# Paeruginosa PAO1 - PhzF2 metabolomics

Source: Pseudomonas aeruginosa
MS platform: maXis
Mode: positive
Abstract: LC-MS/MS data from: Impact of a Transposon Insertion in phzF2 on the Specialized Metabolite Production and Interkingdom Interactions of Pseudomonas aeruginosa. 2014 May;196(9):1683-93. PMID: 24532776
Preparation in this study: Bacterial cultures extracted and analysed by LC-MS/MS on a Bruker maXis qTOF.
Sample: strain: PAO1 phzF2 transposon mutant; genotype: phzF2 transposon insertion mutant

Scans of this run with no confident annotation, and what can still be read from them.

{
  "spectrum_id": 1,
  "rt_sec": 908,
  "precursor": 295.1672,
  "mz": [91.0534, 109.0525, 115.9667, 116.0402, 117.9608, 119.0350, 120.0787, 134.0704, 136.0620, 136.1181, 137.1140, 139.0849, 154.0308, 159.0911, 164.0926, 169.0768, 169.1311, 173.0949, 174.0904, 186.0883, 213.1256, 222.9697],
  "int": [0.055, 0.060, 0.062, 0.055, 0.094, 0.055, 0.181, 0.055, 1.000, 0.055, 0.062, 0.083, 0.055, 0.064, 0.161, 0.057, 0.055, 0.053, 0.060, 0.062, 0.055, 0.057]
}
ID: Tentative composition C15H23N2O4+.

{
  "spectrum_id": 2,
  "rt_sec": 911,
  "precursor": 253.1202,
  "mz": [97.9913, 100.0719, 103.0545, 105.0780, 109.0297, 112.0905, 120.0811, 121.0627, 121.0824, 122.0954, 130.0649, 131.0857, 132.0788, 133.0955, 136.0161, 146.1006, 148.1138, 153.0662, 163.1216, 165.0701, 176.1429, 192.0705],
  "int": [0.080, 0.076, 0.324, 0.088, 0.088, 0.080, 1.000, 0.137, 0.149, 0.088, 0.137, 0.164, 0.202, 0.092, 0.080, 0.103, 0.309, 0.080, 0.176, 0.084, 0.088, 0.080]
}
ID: Ion C12H17N2O4+, likely [M+H]+ of C12H16N2O4; structure open. Class: Carboxylic acids and derivatives.
Annotated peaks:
- 103.0545 C8H7+
- 120.0811 C8H10N+
- 130.0649 C9H8N+
- 131.0857 C10H11+
- 153.0662 C7H9N2O2+

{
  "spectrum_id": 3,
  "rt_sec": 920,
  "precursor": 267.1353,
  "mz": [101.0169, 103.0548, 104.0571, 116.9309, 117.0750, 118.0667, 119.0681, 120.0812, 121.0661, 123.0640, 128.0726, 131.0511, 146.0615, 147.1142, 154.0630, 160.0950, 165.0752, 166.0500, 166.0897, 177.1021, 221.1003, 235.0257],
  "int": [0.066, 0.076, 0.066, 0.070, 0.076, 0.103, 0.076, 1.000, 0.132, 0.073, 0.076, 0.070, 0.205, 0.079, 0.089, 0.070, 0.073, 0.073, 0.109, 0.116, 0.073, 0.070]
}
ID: Tentative composition C13H19N2O4+. Class: Carboxylic acids and derivatives.
Annotated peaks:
- 103.0548 C8H7+
- 120.0812 C8H10N+
- 166.0500 C8H8NO3+
- 177.1021 C10H13N2O+ (C3H6O3 lost)

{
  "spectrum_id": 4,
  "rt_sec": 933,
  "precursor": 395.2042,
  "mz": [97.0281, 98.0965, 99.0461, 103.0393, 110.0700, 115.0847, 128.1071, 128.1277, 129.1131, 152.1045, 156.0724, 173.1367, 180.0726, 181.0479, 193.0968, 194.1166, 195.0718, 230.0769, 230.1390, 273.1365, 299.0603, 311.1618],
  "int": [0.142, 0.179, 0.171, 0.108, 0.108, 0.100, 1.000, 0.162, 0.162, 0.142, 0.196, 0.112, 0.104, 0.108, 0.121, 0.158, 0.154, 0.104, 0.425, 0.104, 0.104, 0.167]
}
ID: Fragments with one fitting formula: 128.1071 C7H14NO+, 103.0393 C4H7O3+, 98.0965 C6H12N+.

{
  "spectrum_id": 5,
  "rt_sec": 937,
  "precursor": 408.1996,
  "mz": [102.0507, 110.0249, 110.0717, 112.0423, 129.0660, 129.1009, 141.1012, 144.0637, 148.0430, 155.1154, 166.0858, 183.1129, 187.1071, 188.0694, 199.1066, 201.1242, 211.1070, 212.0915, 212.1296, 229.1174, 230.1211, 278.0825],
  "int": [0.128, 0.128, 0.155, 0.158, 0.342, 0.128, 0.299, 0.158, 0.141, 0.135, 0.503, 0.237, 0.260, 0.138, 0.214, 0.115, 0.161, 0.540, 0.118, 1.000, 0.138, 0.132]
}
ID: Tentative composition C16H30N3O9+.
Annotated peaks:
- 110.0717 C5H8N3+
- 129.0660 C5H9N2O2+
- 166.0858 C9H12NO2+
- 183.1129 C9H15N2O2+
- 187.1071 C8H15N2O3+
- 201.1242 C9H17N2O3+
- 211.1070 C10H15N2O3+
- 212.0915 C10H14NO4+
- 229.1174 C10H17N2O4+

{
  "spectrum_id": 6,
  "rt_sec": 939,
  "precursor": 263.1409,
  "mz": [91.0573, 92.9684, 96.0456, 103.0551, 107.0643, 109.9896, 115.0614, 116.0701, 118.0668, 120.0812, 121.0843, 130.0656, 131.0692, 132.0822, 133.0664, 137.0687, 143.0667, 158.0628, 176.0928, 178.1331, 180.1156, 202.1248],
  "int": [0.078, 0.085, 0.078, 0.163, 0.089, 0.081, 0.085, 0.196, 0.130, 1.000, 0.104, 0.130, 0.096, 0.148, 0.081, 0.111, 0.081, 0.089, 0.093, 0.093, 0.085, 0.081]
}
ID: Ion C14H19N2O3+, likely [M+H]+ of C14H18N2O3; structure open. Class: Carboxylic acids and derivatives.
Annotated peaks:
- 103.0551 C8H7+
- 116.0701 C5H10NO2+
- 120.0812 C8H10N+
- 130.0656 C9H8N+

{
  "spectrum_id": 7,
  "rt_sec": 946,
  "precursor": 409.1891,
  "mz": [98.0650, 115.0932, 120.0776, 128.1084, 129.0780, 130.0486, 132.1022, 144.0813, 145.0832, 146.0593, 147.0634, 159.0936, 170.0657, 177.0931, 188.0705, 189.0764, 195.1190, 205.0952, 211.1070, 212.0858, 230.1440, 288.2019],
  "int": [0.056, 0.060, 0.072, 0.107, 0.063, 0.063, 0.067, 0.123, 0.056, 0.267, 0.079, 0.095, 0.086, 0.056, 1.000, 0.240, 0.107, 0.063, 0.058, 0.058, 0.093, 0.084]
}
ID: Ion C22H25N4O4+, likely [M+H]+ of C22H24N4O4; structure open.
Annotated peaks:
- 120.0776 C3H10N3O2+
- 129.0780 C4H9N4O+
- 132.1022 C6H14NO2+
- 144.0813 C10H10N+
- 146.0593 C9H8NO+
- 188.0705 C11H10NO2+
- 211.1070 C10H15N2O3+

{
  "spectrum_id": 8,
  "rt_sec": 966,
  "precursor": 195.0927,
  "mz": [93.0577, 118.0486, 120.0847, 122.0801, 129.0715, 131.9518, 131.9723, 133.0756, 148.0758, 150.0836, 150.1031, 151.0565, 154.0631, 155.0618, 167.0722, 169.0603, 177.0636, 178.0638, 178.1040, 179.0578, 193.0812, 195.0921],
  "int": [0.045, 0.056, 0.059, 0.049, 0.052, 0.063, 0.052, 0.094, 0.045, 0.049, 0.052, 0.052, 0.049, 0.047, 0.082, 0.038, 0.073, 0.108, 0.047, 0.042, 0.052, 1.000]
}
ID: Tentative composition C13H11N2+.

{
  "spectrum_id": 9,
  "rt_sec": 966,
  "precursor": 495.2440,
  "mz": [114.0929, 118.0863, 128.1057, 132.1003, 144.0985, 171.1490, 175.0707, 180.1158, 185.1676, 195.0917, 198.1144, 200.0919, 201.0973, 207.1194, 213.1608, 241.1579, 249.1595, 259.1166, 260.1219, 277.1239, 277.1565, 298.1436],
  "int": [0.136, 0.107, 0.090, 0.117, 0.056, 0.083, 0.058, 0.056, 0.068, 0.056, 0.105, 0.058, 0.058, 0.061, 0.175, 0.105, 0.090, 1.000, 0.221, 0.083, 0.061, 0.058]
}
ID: Fragments with one fitting formula: 118.0863 C5H12NO2+.

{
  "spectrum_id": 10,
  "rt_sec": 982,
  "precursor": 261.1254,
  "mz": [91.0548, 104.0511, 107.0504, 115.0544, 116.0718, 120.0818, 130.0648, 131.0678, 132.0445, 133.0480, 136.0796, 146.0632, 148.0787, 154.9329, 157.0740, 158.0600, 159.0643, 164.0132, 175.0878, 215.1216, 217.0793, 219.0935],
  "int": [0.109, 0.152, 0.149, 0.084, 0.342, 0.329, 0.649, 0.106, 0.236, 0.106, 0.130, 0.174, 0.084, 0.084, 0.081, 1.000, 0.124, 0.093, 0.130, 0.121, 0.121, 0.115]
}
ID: Ion C14H17N2O3+, likely [M+H]+ of C14H16N2O3; structure open.
Candidates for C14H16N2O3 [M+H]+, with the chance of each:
- methyl (2R)-2-[(1-methylindole-6-carbonyl)amino]propanoate, COC(=O)C(C)NC(=O)c1ccc2ccn(C)c2c1: 0.15
- methyl (2S)-2-[(1-methylindole-5-carbonyl)amino]propanoate, COC(=O)C(C)NC(=O)c1ccc2c(ccn2C)c1: 0.03
- something else: 0.82
Annotated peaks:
- 91.0548 C7H7+
- 115.0544 C9H7+
- 120.0818 C8H10N+
- 130.0648 C9H8N+
- 132.0445 C8H6NO+
- 158.0600 C10H8NO+

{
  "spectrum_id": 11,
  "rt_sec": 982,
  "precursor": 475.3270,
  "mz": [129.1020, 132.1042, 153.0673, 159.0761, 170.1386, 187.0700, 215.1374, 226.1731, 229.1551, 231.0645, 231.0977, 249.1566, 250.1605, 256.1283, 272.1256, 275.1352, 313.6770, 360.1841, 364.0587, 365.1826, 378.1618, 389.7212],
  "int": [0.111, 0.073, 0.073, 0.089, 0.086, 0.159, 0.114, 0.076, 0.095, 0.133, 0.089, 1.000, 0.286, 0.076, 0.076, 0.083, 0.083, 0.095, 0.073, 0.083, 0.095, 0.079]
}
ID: Fragments with one fitting formula: 159.0761 C6H11N2O3+.

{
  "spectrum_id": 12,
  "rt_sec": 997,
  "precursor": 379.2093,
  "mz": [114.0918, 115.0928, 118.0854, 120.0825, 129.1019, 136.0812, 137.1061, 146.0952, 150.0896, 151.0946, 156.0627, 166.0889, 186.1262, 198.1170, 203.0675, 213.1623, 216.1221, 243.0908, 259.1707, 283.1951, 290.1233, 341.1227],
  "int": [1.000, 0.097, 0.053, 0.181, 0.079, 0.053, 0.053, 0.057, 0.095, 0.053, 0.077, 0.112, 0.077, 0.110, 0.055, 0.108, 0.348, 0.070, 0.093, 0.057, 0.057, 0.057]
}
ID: Tentative composition C16H31N2O8+. This scan alone may not settle the call.
Annotated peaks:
- 114.0918 C6H12NO+
- 118.0854 C5H12NO2+
- 129.1019 C6H13N2O+
- 290.1233 C12H20NO7+ (C4H11NO lost)

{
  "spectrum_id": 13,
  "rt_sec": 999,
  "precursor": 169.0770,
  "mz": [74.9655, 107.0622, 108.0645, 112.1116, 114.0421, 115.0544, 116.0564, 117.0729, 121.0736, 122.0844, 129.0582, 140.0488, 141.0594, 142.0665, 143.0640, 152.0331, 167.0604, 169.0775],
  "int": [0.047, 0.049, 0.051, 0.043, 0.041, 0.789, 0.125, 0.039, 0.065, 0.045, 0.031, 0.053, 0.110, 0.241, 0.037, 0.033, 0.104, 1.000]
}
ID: [M+H]+ of C11H8N2; best candidate, uncertain: Norharman, c1ccc2c(c1)[nH]c1cnccc12. Class: Indoles and derivatives. This scan alone may not settle the call.
Candidates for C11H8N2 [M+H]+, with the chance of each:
- Norharman, c1ccc2c(c1)[nH]c1cnccc12: 0.55
- 5-Carboline, c1ccc2c(c1)[nH]c1ccncc12: 0.04
- something else: 0.41
Annotated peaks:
- 115.0544 C9H7+ (C2H2N2 lost)
- 140.0488 C10H6N+ (CH3N lost)
- 169.0775 precursor

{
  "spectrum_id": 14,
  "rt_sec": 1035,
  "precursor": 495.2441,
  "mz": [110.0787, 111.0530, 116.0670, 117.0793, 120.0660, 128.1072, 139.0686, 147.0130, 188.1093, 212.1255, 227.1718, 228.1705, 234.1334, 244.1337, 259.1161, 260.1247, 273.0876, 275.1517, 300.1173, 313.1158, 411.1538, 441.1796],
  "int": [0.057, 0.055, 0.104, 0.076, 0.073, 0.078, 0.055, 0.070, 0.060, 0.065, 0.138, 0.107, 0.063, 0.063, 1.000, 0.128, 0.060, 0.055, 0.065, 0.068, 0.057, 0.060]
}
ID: Fragments with one fitting formula: 128.1072 C7H14NO+, 120.0660 C4H10NO3+.

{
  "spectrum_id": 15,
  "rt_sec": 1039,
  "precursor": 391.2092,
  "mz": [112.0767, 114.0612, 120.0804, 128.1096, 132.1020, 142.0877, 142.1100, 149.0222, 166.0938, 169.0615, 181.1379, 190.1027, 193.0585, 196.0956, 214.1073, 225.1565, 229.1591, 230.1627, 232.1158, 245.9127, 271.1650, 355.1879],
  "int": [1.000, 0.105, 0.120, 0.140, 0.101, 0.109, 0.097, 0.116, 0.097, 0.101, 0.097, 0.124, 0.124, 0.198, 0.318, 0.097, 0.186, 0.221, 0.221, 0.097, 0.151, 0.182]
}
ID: Fragments with one fitting formula: 132.1020 C6H14NO2+, 120.0804 C8H10N+.

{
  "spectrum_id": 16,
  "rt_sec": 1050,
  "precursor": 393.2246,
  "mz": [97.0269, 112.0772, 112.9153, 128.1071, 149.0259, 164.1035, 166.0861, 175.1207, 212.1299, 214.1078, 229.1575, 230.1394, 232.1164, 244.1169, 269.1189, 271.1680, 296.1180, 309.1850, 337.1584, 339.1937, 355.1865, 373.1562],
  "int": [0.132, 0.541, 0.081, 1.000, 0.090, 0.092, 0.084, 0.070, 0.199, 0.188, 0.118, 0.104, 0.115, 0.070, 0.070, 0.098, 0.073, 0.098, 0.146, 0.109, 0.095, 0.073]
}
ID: Losses from the precursor: C4H8 to 337.1584. Fragments with one fitting formula: 128.1071 C7H14NO+.

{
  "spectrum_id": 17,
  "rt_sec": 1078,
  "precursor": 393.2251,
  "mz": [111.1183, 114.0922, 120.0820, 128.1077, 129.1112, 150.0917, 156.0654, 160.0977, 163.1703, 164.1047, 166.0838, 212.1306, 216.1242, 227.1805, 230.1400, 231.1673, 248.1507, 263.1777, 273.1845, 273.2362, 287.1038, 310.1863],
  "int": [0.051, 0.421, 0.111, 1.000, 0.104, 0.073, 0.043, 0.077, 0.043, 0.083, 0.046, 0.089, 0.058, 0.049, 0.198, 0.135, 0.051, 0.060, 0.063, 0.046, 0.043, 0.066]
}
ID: Fragments with one fitting formula: 150.0917 C9H12NO+, 128.1077 C7H14NO+.

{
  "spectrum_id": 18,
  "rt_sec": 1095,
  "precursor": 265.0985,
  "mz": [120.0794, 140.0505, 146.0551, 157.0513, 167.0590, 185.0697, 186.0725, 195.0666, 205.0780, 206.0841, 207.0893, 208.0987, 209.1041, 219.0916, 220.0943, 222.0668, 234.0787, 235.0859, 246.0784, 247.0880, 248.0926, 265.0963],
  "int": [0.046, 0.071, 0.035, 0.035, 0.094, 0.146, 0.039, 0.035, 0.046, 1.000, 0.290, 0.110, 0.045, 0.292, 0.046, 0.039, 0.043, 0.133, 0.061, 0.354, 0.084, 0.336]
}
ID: Ion C16H13N2O2+, likely [M+H]+ of C16H12N2O2; structure open. This scan alone may not settle the call.
Candidates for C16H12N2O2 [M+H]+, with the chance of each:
- [2-(9H-pyrido[3,4-b]indol-1-yl)furan-3-yl]methanol, OCc1ccoc1-c1nccc2c1[nH]c1ccccc12: 0.16
- Perlolyrine, OCc1ccc(-c2nccc3c2[nH]c2ccccc23)o1: 0.16
- OCc1ccc(-c2nccc3[nH]c4ccccc4c23)o1: 0.05
- something else: 0.63
Annotated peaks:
- 140.0505 C10H6N+
- 206.0841 C14H10N2+•
- 208.0987 C14H12N2+•
- 219.0916 C15H11N2+ (CH2O2 lost)
- 235.0859 C15H11N2O+ (CH2O lost)
- 265.0963 precursor

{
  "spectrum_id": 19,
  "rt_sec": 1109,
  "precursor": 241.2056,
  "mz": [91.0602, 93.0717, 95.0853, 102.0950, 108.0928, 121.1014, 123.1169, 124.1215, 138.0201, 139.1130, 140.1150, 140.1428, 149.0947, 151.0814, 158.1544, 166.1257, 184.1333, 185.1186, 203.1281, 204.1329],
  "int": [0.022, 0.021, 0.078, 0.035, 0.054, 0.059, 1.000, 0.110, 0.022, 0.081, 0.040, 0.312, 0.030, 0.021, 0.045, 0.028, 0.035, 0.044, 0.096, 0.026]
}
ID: No confident match or formula.

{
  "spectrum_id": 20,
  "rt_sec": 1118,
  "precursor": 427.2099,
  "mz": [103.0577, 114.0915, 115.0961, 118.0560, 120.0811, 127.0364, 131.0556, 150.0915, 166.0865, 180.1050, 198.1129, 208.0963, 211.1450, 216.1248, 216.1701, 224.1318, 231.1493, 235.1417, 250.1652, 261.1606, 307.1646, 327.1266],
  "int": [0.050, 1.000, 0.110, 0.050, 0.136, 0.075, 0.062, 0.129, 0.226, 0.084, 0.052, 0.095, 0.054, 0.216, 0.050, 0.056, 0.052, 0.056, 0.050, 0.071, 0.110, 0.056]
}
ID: Fragments with one fitting formula: 150.0915 C9H12NO+, 120.0811 C8H10N+, 114.0915 C6H12NO+.

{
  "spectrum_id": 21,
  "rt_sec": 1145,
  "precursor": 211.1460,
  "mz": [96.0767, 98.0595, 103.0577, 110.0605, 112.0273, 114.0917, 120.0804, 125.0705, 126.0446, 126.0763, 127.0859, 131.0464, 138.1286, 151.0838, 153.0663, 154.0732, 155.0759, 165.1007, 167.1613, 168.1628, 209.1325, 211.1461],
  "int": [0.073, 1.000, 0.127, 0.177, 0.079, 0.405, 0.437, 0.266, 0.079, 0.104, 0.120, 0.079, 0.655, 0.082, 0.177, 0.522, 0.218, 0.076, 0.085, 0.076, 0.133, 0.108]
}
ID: Tentatively Cyclo(proline-leucine), CC(C)CC1NC(=O)C2CCCN2C1=O or a related isomer (C11H18N2O2, [M+H]+).
Candidates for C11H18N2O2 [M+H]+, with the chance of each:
- Cyclo(proline-leucine), CC(C)CC1NC(=O)C2CCCN2C1=O: 0.58
- CCCCC1NC(=O)C2CCCN2C1=O: 0.03
- something else: 0.39
Annotated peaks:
- 98.0595 C5H8NO+
- 110.0605 C6H8NO+
- 114.0917 C6H12NO+ (C5H7NO lost)
- 120.0804 C8H10N+ (C3H9NO2 lost)
- 125.0705 C6H9N2O+ (C5H10O lost)
- 127.0859 C6H11N2O+ (C5H8O lost)
- 138.1286 C9H16N+ (C2H3NO2 lost)
- 153.0663 C7H9N2O2+ (C4H10 lost)
- 154.0732 C7H10N2O2+•
- 211.1461 precursor

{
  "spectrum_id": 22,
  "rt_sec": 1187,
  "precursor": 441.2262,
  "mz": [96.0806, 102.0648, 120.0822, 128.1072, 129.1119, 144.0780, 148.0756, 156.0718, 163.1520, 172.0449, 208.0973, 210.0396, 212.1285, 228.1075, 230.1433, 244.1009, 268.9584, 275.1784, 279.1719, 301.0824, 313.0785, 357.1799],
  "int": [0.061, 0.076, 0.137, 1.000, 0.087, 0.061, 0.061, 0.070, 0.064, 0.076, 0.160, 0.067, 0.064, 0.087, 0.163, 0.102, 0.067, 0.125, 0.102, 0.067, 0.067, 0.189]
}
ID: Losses from the precursor: C6H10O5 to 279.1719. Fragments with one fitting formula: 128.1072 C7H14NO+, 96.0806 C6H10N+.
